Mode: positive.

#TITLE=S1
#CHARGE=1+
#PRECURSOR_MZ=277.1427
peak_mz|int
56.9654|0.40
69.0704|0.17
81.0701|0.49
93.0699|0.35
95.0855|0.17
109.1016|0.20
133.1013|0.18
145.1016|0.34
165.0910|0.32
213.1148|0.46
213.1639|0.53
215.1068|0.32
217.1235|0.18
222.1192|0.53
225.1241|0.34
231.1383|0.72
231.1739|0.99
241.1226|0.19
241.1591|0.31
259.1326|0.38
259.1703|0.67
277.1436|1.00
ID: Ion formula C16H21O4+; adduct and structure open. A better scan would help confirm this. Retention 4.0 min.
Peaks: 69.0704 C5H9+; 81.0701 C6H9+; 93.0699 C7H9+; 95.0855 C7H11+; 109.1016 C8H13+; 133.1013 C10H13+; 145.1016 C11H13+; 165.0910 C10H13O2+; 215.1068 C14H15O2+; 217.1235 C14H17O2+; 231.1383 C15H19O2+; 241.1226 C16H17O2+; 259.1326 C16H19O3+; 277.1436 C16H21O4+ precursor
Ranked candidates: Tocopheronic acid, CC1=C(C)C(=O)C(CCC(C)(O)CCC(=O)O)=C(C)C1=O as [M+H-H2O]+: 0.18; CC(=CCC1=C(C)C(=O)C(C)=C(C)C1=O)CCC(=O)O as [M+H]+: 0.09; CC1=C(C)C(=O)C(CCC2(C)CCC(=O)O2)=C(C)C1=O as [M+H]+: 0.06; not listed: 0.67

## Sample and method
Organism: Rattus norvegicus
Instrument: Q Exactive
Preparation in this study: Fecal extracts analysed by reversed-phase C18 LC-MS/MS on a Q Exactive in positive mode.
This injection: material: feces; treatment: prebiotic diet; setting: normal light-dark cycle
Title: ONR Primary - Rat - fecal
